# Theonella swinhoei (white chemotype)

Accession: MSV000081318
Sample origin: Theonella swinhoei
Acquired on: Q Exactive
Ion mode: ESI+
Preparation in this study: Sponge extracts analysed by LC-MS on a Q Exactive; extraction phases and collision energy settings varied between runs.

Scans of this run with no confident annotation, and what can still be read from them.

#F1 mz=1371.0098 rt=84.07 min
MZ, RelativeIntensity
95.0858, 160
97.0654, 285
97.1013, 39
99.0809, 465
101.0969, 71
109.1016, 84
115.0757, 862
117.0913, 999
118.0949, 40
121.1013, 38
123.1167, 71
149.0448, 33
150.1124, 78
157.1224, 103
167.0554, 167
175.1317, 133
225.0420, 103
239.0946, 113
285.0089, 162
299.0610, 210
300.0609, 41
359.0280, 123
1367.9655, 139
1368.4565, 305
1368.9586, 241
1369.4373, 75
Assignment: Low-mass fragments fit 150.1124 C6H16NO3+, 123.1167 C9H15+, 117.0913 C6H13O2+, 115.0757 C6H11O2+, 109.1016 C8H13+, 101.0969 C6H13O+, 99.0809 C6H11O+, 97.0654 C6H9O+, 95.0858 C7H11+.

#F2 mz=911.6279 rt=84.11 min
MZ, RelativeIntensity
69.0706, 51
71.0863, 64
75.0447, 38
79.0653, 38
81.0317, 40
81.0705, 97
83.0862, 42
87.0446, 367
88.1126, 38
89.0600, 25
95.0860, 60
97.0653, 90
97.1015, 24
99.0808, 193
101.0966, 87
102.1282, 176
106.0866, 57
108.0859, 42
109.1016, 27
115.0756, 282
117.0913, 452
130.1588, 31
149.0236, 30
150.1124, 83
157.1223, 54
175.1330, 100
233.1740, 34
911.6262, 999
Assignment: Low-mass fragments fit 150.1124 C6H16NO3+, 117.0913 C6H13O2+, 115.0756 C6H11O2+, 109.1016 C8H13+, 106.0866 C4H12NO2+, 102.1282 C6H16N+, 101.0966 C6H13O+, 99.0808 C6H11O+, 97.1015 C7H13+, 97.0653 C6H9O+, 95.0860 C7H11+, 89.0600 C4H9O2+, 88.1126 C5H14N+, 87.0446 C4H7O2+, 83.0862 C6H11+, 81.0705 C6H9+, 75.0447 C3H7O2+, 71.0863 C5H11+, 69.0706 C5H9+.

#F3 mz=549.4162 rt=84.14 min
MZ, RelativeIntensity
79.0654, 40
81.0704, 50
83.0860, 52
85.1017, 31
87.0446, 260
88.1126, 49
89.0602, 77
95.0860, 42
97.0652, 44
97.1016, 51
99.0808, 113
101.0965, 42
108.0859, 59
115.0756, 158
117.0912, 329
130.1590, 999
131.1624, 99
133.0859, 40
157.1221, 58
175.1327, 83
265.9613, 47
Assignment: Low-mass fragments fit 130.1590 C8H20N+, 115.0756 C6H11O2+, 99.0808 C6H11O+, 97.1016 C7H13+, 89.0602 C4H9O2+, 87.0446 C4H7O2+, 83.0860 C6H11+.

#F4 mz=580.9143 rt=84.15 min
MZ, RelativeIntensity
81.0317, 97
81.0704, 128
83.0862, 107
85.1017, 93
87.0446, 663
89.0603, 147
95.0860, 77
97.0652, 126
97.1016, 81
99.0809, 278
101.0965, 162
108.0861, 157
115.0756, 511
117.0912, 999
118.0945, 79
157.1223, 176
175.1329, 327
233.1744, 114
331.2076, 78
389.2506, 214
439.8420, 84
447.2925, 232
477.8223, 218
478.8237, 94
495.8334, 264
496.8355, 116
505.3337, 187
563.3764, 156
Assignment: Low-mass fragments fit 117.0912 C6H13O2+, 115.0756 C6H11O2+, 101.0965 C6H13O+, 99.0809 C6H11O+, 97.1016 C7H13+, 97.0652 C6H9O+, 95.0860 C7H11+, 89.0603 C4H9O2+, 87.0446 C4H7O2+, 85.1017 C6H13+, 83.0862 C6H11+, 81.0704 C6H9+.

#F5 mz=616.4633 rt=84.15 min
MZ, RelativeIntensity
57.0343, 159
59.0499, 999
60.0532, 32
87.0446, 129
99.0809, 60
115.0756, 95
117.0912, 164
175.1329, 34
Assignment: Low-mass fragments fit 115.0756 C6H11O2+, 99.0809 C6H11O+, 87.0446 C4H7O2+, 59.0499 C3H7O+, 57.0343 C3H5O+.

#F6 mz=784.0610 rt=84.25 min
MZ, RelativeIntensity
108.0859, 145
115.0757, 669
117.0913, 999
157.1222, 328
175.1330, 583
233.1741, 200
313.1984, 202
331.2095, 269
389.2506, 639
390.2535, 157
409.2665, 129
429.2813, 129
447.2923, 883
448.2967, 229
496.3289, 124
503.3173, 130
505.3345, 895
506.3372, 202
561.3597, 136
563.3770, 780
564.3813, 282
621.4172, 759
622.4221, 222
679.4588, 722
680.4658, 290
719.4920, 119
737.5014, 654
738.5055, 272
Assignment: Low-mass fragments fit 117.0913 C6H13O2+, 115.0757 C6H11O2+.

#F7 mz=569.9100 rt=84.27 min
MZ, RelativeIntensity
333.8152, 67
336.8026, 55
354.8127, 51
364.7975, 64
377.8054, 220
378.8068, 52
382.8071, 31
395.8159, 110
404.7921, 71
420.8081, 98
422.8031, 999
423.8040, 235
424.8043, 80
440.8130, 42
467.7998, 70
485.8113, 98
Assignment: Likely inorganic or metal-containing ion. Estimated probability 0.80.

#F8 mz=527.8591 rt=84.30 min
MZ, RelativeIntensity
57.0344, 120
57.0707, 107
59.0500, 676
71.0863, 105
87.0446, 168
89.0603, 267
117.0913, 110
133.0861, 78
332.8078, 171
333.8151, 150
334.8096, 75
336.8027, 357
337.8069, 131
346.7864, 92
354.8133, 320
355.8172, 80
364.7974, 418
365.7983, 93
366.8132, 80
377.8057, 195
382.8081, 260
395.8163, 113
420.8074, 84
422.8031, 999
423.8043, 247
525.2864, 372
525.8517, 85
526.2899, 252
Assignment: Low-mass fragments fit 117.0913 C6H13O2+, 89.0603 C4H9O2+, 87.0446 C4H7O2+, 71.0863 C5H11+, 59.0500 C3H7O+, 57.0707 C4H9+, 57.0344 C3H5O+.

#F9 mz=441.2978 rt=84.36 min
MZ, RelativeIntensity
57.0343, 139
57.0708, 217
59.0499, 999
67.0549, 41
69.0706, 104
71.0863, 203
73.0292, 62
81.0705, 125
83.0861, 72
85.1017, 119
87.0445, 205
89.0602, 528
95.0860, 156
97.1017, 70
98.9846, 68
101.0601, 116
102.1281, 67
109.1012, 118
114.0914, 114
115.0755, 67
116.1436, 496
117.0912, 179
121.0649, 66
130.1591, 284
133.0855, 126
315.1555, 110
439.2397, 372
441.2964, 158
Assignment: Low-mass fragments fit 130.1591 C8H20N+, 117.0912 C6H13O2+, 116.1436 C7H18N+, 109.1012 C8H13+, 102.1281 C6H16N+, 101.0601 C5H9O2+, 97.1017 C7H13+, 95.0860 C7H11+, 89.0602 C4H9O2+, 87.0445 C4H7O2+, 85.1017 C6H13+, 83.0861 C6H11+, 81.0705 C6H9+, 73.0292 C3H5O2+, 71.0863 C5H11+, 69.0706 C5H9+, 59.0499 C3H7O+, 57.0708 C4H9+, 57.0343 C3H5O+.

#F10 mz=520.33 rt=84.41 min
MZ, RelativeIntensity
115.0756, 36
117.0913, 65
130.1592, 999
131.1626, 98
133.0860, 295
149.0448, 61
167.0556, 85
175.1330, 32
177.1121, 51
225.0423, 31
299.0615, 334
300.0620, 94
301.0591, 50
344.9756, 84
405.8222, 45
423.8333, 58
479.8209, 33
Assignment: Likely siloxane background ion. A better scan would help confirm this. Estimated probability 0.93.

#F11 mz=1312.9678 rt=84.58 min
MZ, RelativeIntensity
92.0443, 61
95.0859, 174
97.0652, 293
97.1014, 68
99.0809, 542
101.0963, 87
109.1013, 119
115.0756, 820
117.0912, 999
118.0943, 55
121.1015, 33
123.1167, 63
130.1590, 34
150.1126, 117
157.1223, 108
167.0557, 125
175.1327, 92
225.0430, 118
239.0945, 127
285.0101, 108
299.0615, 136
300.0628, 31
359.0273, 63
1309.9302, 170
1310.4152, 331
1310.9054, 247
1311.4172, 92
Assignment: Low-mass fragments fit 150.1126 C6H16NO3+, 123.1167 C9H15+, 115.0756 C6H11O2+, 109.1013 C8H13+, 101.0963 C6H13O+, 99.0809 C6H11O+, 97.1014 C7H13+, 97.0652 C6H9O+, 95.0859 C7H11+.

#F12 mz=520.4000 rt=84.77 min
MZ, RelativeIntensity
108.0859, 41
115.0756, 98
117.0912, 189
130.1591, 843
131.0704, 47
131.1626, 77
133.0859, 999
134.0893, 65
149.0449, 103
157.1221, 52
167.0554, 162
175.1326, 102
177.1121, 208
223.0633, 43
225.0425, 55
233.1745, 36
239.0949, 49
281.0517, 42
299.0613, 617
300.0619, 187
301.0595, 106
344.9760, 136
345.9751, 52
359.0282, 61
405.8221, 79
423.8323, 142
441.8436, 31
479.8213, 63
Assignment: Low-mass fragments fit 130.1591 C8H20N+, 117.0912 C6H13O2+, 115.0756 C6H11O2+.

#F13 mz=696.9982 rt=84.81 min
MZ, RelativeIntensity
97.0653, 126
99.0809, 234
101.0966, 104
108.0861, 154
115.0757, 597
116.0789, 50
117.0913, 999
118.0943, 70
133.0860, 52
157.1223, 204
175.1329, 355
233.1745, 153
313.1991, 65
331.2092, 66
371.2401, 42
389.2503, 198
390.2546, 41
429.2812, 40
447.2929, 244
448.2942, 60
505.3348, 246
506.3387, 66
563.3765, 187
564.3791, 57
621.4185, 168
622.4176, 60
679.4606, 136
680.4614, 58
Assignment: Low-mass fragments fit 117.0913 C6H13O2+, 115.0757 C6H11O2+, 101.0966 C6H13O+, 99.0809 C6H11O+, 97.0653 C6H9O+.

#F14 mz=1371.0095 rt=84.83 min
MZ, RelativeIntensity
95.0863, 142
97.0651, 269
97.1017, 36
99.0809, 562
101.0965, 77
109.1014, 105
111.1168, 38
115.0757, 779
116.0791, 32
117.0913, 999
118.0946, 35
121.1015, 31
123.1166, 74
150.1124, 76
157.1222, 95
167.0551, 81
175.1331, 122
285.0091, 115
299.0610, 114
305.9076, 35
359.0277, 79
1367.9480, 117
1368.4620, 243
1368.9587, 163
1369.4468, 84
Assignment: Low-mass fragments fit 117.0913 C6H13O2+, 115.0757 C6H11O2+, 109.1014 C8H13+, 101.0965 C6H13O+, 99.0809 C6H11O+, 97.0651 C6H9O+, 95.0863 C7H11+.

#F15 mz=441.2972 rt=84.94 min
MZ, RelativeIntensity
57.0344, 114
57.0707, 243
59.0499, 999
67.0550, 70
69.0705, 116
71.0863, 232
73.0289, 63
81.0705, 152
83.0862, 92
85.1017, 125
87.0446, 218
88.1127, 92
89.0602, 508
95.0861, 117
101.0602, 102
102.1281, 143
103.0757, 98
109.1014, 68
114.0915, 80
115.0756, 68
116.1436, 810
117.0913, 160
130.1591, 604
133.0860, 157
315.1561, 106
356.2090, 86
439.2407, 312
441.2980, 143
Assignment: Low-mass fragments fit 130.1591 C8H20N+, 117.0913 C6H13O2+, 116.1436 C7H18N+, 109.1014 C8H13+, 103.0757 C5H11O2+, 102.1281 C6H16N+, 101.0602 C5H9O2+, 95.0861 C7H11+, 89.0602 C4H9O2+, 88.1127 C5H14N+, 87.0446 C4H7O2+, 85.1017 C6H13+, 83.0862 C6H11+, 81.0705 C6H9+, 73.0289 C3H5O2+, 71.0863 C5H11+, 69.0705 C5H9+, 67.0550 C5H7+, 59.0499 C3H7O+, 57.0707 C4H9+, 57.0344 C3H5O+.

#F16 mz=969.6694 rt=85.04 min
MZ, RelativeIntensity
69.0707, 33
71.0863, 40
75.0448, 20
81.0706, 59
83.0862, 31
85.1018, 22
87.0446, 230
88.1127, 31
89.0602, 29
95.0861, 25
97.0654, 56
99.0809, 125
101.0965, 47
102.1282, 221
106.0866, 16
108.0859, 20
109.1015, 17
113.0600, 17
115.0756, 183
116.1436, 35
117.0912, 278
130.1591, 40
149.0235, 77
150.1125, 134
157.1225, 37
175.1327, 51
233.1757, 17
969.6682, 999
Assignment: Low-mass fragments fit 150.1125 C6H16NO3+, 130.1591 C8H20N+, 117.0912 C6H13O2+, 116.1436 C7H18N+, 115.0756 C6H11O2+, 113.0600 C6H9O2+, 109.1015 C8H13+, 106.0866 C4H12NO2+, 102.1282 C6H16N+, 101.0965 C6H13O+, 99.0809 C6H11O+, 97.0654 C6H9O+, 95.0861 C7H11+, 89.0602 C4H9O2+, 88.1127 C5H14N+, 87.0446 C4H7O2+, 85.1018 C6H13+, 83.0862 C6H11+, 81.0706 C6H9+, 75.0448 C3H7O2+, 71.0863 C5H11+, 69.0707 C5H9+.

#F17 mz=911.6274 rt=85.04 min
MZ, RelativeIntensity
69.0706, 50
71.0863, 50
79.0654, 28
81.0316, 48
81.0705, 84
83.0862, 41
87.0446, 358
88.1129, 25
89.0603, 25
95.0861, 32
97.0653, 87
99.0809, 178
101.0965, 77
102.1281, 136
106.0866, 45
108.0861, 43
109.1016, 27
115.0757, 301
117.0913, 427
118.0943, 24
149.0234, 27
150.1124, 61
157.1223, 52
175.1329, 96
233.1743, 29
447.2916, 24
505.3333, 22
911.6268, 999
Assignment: Low-mass fragments fit 117.0913 C6H13O2+, 115.0757 C6H11O2+, 109.1016 C8H13+, 106.0866 C4H12NO2+, 102.1281 C6H16N+, 101.0965 C6H13O+, 99.0809 C6H11O+, 97.0653 C6H9O+, 95.0861 C7H11+, 89.0603 C4H9O2+, 88.1129 C5H14N+, 87.0446 C4H7O2+, 83.0862 C6H11+, 81.0705 C6H9+, 71.0863 C5H11+, 69.0706 C5H9+.

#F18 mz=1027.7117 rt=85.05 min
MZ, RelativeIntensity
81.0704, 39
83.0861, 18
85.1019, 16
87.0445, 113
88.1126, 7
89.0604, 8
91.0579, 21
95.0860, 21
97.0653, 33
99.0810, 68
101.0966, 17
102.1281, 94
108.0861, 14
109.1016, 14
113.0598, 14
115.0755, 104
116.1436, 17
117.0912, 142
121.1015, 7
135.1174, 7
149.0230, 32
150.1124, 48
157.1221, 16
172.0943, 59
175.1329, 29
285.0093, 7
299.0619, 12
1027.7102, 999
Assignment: Low-mass fragments fit 121.1015 C9H13+, 117.0912 C6H13O2+, 116.1436 C7H18N+, 109.1016 C8H13+, 102.1281 C6H16N+, 101.0966 C6H13O+, 99.0810 C6H11O+, 97.0653 C6H9O+, 95.0860 C7H11+, 89.0604 C4H9O2+, 87.0445 C4H7O2+, 85.1019 C6H13+, 83.0861 C6H11+, 81.0704 C6H9+.

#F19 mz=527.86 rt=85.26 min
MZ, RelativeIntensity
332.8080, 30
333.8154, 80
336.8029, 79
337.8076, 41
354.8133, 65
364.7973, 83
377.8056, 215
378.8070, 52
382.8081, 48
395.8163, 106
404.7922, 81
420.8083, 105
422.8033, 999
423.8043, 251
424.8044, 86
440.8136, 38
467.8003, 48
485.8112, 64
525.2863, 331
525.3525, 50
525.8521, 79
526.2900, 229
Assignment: Likely inorganic or metal-containing ion. Estimated probability 0.80.
